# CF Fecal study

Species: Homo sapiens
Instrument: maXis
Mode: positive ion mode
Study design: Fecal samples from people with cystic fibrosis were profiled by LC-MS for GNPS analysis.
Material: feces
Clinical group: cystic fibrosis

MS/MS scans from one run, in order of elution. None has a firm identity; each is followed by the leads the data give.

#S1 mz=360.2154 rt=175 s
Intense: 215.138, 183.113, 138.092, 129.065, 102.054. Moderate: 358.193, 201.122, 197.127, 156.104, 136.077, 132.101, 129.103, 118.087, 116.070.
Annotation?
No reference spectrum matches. No confident formula. By mass alone: 138.092 C8H12NO+, 129.103 C6H13N2O+, 129.065 C5H9N2O2+, 118.087 C5H12NO2+, 116.070 C5H10NO2+, 102.054 C4H8NO2+.

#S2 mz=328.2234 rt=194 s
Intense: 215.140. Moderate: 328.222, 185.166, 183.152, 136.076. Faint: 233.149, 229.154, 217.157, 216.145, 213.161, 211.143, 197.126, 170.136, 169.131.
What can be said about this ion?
Tentatively Ile-Pro-Val, CCC(C)C(N)C(=O)N1CCCC1C(=O)NC(C(=O)O)C(C)C or a related isomer (C16H29N3O4, [M+H]+). Confidence 0.51.
Possible structures for C16H29N3O4 [M+H]+ (probability): 0.14 Ile-Pro-Val, CCC(C)C(N)C(=O)N1CCCC1C(=O)NC(C(=O)O)C(C)C; 0.06 Leu-Pro-Val, CC(C)CC(N)C(=O)N1CCCC1C(=O)NC(C(=O)O)C(C)C; 0.03 Leu-Val-Pro, CC(C)CC(N)C(=O)NC(C(=O)N1CCCC1C(=O)O)C(C)C; 0.77 something else
Peaks: m/z 136.076 C8H10NO+; m/z 185.166 C10H21N2O+; m/z 211.143 C11H19N2O2+; m/z 213.161 C11H21N2O2+; m/z 215.140 C10H19N2O3+; m/z 229.154 C11H21N2O3+ loss of C5H9NO; m/z 233.149 C10H21N2O4+ loss of C6H9N; m/z 328.222 C16H30N3O4+ (precursor)

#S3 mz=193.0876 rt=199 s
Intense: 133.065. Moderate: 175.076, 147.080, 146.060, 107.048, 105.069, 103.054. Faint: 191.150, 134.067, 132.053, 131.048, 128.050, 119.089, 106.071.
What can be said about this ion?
Ion C11H13O3+, likely [M+H]+ of C11H12O3; structure open. Confidence 0.72.
Peaks: m/z 103.054 C8H7+ loss of C3H6O3; m/z 105.069 C8H9+ loss of C3H4O3; m/z 107.048 C7H7O+ loss of C4H6O2; m/z 133.065 C9H9O+ loss of C2H4O2; m/z 147.080 C10H11O+ loss of CH2O2; m/z 175.076 C11H11O2+ loss of H2O

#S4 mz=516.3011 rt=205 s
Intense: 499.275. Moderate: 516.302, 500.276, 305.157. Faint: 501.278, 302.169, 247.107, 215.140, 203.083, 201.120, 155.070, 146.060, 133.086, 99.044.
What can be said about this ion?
Ion C22H46NO12+, likely [M+NH4]+ of C22H42O12; structure open. A better scan would help confirm this. Confidence 0.77.
Possible structures for C22H42O12 [M+NH4]+ (probability): 0.33 OCCOCCOCCOCCOC1COC2C(OCCOCCOCCOCCO)COC12; 0.05 O=C(CCCCC(=O)OCCOCCOCCOCCO)OCCOCCOCCOCCO; 0.62 something else
Peaks: m/z 99.044 C5H7O2+; m/z 133.086 C6H13O3+; m/z 155.070 C8H11O3+; m/z 499.275 C22H43O12+ loss of NH3; m/z 516.302 C22H46NO12+ (precursor)

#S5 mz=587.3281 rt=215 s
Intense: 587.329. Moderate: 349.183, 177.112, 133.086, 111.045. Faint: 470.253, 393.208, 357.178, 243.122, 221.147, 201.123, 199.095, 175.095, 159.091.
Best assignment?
Best ion formula, uncertain: C26H51O14+. A better scan would help confirm this. Confidence 0.78.
Possible structures for C26H50O14 [M+H]+ (probability): 0.06 O=C(O)CCCCC(=O)OCCOCCOCCOCCOCCOCCOCCOCCOCCOCCO; 0.04 C=C(C)OC(=O)C(COCCOCCOCCOCCOCCO)OCCOCCOCCOCCOCCO; 0.90 something else
Peaks: m/z 111.045 C6H7O2+; m/z 133.086 C6H13O3+; m/z 177.112 C8H17O4+; m/z 199.095 C10H15O4+; m/z 243.122 C12H19O5+; m/z 349.183 C16H29O8+; m/z 357.178 C14H29O10+; m/z 470.253 C24H38O9+•; m/z 587.329 C26H51O14+ (precursor)

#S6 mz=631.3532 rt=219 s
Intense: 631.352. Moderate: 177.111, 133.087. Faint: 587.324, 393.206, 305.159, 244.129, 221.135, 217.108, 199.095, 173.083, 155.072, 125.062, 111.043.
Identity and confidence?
Best ion formula, uncertain: C28H55O15+. A better scan would help confirm this.

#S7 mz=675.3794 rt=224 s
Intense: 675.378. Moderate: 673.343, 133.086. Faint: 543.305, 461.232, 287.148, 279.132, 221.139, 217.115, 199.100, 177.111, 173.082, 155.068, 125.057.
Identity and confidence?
Composition C30H59O16+; not identified further. This ion alone may not settle the call.

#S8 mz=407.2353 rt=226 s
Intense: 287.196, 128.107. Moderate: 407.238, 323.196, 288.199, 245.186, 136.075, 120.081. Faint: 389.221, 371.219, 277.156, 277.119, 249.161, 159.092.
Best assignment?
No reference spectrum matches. No confident formula. By mass alone: 120.081 C8H10N+. Often a marker: 120.081 (phenylalanine immonium); isomers are possible.

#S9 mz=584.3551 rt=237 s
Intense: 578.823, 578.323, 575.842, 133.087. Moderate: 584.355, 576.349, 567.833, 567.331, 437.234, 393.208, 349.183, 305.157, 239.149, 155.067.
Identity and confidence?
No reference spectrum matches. No confident formula. Mass differences fit NH3 to 567.331. By mass alone: 133.087 C6H13O3+. Often a marker: 133.087 (polyethylene glycol unit); isomers are possible.

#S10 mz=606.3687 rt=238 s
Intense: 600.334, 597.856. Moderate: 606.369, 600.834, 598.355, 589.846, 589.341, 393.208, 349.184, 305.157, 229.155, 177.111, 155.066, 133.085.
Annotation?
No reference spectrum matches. No confident formula. Mass differences fit NH3 to 589.341.

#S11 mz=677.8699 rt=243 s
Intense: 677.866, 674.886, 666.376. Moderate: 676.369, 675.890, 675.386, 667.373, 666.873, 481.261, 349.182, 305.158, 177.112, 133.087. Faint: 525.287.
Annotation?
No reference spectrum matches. No confident formula. By mass alone: 133.087 C6H13O3+. Often a marker: 133.087 (polyethylene glycol unit); isomers are possible.

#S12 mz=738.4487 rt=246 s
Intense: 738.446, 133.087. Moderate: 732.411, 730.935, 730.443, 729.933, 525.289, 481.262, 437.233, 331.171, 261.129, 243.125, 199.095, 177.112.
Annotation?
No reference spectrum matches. No confident formula. By mass alone: 133.087 C6H13O3+. Often a marker: 133.087 (polyethylene glycol unit); isomers are possible.

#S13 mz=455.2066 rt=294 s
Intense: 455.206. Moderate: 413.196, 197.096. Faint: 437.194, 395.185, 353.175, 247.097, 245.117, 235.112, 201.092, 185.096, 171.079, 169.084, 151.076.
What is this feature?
Best ion formula, uncertain: C26H31O7+. Confidence 0.80.
Peaks: m/z 151.076 C9H11O2+; m/z 185.096 C13H13O+; m/z 197.096 C14H13O+; m/z 201.092 C13H13O2+; m/z 235.112 C17H15O+; m/z 245.117 C15H17O3+; m/z 247.097 C14H15O4+; m/z 353.175 C22H25O4+; m/z 395.185 C24H27O5+ loss of C2H4O2; m/z 413.196 C24H29O6+ loss of C2H2O; m/z 437.194 C26H29O6+ loss of H2O; m/z 455.206 C26H31O7+ (precursor)

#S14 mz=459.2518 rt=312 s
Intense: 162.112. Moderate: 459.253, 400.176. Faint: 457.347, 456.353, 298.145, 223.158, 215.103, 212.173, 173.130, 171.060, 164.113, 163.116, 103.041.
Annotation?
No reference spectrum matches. No confident formula. Mass differences fit C3H9N to 400.176.

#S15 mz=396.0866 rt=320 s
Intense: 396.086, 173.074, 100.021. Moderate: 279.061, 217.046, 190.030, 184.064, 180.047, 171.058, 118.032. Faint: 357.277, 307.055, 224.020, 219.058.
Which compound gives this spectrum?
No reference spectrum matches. Ranked ion formulas (unconfirmed): C16H18N3O7S+, score 0.42.

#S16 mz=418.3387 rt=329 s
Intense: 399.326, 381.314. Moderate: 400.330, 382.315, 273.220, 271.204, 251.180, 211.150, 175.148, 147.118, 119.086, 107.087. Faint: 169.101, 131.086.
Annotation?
Composition C27H45O3+; not identified further. What was isolated is the M+1 isotope of that ion. Confidence 0.93.

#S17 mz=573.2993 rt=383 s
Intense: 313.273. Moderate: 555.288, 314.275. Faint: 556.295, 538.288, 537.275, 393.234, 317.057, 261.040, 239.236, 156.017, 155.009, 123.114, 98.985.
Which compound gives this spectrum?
Probably LPI 16:0, C25H49O12P, as [M+H]+. Confidence 0.71.
Peaks: m/z 98.985 H4O4P+; m/z 239.236 C16H31O+; m/z 261.040 C13H9O6+; m/z 313.273 C19H37O3+

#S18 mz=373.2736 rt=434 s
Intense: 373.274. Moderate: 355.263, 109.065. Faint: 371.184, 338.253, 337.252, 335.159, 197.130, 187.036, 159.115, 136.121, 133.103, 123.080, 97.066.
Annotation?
Ion C24H37O3+, likely [M+H]+ of C24H36O3; structure open.

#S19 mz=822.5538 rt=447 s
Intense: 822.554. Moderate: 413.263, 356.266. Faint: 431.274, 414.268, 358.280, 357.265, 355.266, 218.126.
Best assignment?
Best ion formula, uncertain: C48H78NaO9+. What was isolated is the M+1 isotope of that ion.

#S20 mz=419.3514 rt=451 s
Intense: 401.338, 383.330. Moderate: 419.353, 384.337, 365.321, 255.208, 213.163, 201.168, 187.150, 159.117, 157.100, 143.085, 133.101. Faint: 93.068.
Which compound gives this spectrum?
Ion C27H47O3+, likely [M+H]+ of C27H46O3; structure open. Class: Steroids and steroid derivatives. Confidence 0.82.
Peaks: m/z 133.101 C10H13+; m/z 143.085 C11H11+; m/z 157.100 C12H13+; m/z 159.117 C12H15+; m/z 213.163 C16H21+; m/z 365.321 C27H41+ loss of 3 H2O; m/z 383.330 C27H43O+ loss of 2 H2O; m/z 384.337 C27H44O+•; m/z 419.353 C27H47O3+ (precursor)

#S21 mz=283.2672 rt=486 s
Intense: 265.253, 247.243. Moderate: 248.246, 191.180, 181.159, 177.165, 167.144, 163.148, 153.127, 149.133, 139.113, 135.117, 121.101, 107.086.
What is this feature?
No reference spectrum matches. No confident formula.

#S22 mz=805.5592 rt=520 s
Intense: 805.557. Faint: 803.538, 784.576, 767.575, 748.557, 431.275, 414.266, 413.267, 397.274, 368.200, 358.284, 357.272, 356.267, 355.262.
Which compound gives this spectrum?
Tentatively CC(CCC(=O)O)C1CCC2C3C(O)CC4CC(OC(=O)CCC(C)C5CCC6C7C(O)CC8CC(O)CCC8(C)C7CC(O)C56C)CCC4(C)C3CCC12C or a related isomer (C48H78O8, [M+Na]+). This ion alone may not settle the call. Confidence 0.51.
Peaks: m/z 356.267 C22H37NaO2+•; m/z 368.200 C23H28O4+•; m/z 748.557 C46H77NaO6+•; m/z 805.557 C48H78NaO8+ (precursor)

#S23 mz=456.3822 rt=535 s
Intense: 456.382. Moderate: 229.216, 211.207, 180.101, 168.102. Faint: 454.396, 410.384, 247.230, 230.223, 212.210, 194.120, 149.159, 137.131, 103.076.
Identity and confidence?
Best ion formula, uncertain: C30H50NO2+. A better scan would help confirm this. Confidence 0.87.
Peaks: m/z 103.076 C5H11O2+; m/z 168.102 C9H14NO2+; m/z 180.101 C10H14NO2+; m/z 211.207 C14H27O+; m/z 229.216 C14H29O2+; m/z 247.230 C17H29N+•; m/z 456.382 C30H50NO2+ (precursor)

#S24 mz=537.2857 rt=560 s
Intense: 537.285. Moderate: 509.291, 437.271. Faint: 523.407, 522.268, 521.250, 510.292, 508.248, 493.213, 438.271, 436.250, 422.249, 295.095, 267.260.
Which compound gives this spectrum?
Best ion formula, uncertain: C33H37N4O3+. Class: Tetrapyrroles and derivatives. A better scan would help confirm this. Confidence 0.70.
Possible structures for C33H36N4O3 [M+H]+ (probability): 0.09 C=Cc1c(C)c2[nH]c1=CC1=NC(=Cc3[nH]c4c(c3C)C(=O)OC(=O)C4C3N=C(C=2)C(C)C3CCC)C(CC)=C1C; 0.06 C=Cc1c(C)c2cc3nc(c(C)c4nc(cc5[nH]c(cc1[nH]2)c(C)c5CC)C(C)=C4)C(CCC(=O)OC=O)C3C; 0.03 C=Cc1c2[nH]c(c1C)C=C1NC(=C3CC(=O)OC(=O)c4c3[nH]c(c4C)C=c3[nH]c(c(C)c3CC)=C2)C(CC)C1C; 0.82 something else
Peaks: m/z 295.095 C16H13N3O3+•; m/z 422.249 C30H32NO+; m/z 436.250 C30H32N2O+•; m/z 437.271 C29H33N4+; m/z 508.248 C31H32N4O3+•; m/z 509.291 C32H37N4O2+ loss of CO; m/z 537.285 C33H37N4O3+ (precursor)

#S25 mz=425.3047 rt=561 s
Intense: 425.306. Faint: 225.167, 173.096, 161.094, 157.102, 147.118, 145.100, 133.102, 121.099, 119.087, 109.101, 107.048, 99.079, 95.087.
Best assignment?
Best ion formula, uncertain: C28H41O3+. Confidence 0.76.
Peaks: m/z 95.087 C7H11+; m/z 99.079 C6H11O+; m/z 107.048 C7H7O+; m/z 109.101 C8H13+; m/z 119.087 C9H11+; m/z 133.102 C10H13+; m/z 145.100 C11H13+; m/z 157.102 C12H13+; m/z 173.096 C12H13O+; m/z 425.306 C28H41O3+ (precursor)

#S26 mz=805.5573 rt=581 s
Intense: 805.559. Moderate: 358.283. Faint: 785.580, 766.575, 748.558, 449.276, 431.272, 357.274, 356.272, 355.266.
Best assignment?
Ion C48H78NaO8+, likely [M+Na]+ of C48H78O8; structure open. This ion alone may not settle the call. Confidence 0.70.
Peaks: m/z 356.272 C24H36O2+•; m/z 357.274 C22H38NaO2+; m/z 748.558 C46H77NaO6+•; m/z 805.559 C48H78NaO8+ (precursor)

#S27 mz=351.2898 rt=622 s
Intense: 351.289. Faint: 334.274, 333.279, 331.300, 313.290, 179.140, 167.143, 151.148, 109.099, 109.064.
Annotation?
Ion C22H39O3+, likely [M+H]+ of C22H38O3; structure open.

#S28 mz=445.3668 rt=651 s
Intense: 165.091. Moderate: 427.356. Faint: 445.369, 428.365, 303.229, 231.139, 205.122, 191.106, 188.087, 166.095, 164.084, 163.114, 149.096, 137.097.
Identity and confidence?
Ion C29H49O3+, likely [M+H]+ of C29H48O3; structure open. Class: Prenol lipids. Confidence 0.81.
Possible structures for C29H48O3 [M+H]+ (probability): 0.04 Cc1c(C)c2c(c(C)c1O)CC(=O)C(C)(CCCC(C)CCCC(C)CCCC(C)C)O2; 0.03 Cc1c(C)c2c(c(C)c1O)CCC(C)(CCCC(C)CCCC(C)CCCC(C)C=O)O2 (in silico); 0.03 Cc1c(C)c2c(c(C)c1O)CCC(C)(CCCC(C)CCCC(C)CCCC1(C)CO1)O2 (in silico); 0.90 something else
Peaks: m/z 137.097 C9H13O+; m/z 165.091 C10H13O2+; m/z 205.122 C13H17O2+; m/z 231.139 C15H19O2+; m/z 427.356 C29H47O2+ loss of H2O; m/z 445.369 C29H49O3+ (precursor)

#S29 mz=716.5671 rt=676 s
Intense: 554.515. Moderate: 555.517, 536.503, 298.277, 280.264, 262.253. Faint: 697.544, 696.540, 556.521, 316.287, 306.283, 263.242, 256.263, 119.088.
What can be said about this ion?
Ion C40H78NO9+, likely [M+H]+ of C40H77NO9; structure open. Confidence 0.88.
Peaks: m/z 256.263 C16H34NO+; m/z 262.253 C18H32N+; m/z 280.264 C18H34NO+; m/z 316.287 C18H38NO3+; m/z 536.503 C34H66NO3+; m/z 554.515 C34H68NO4+
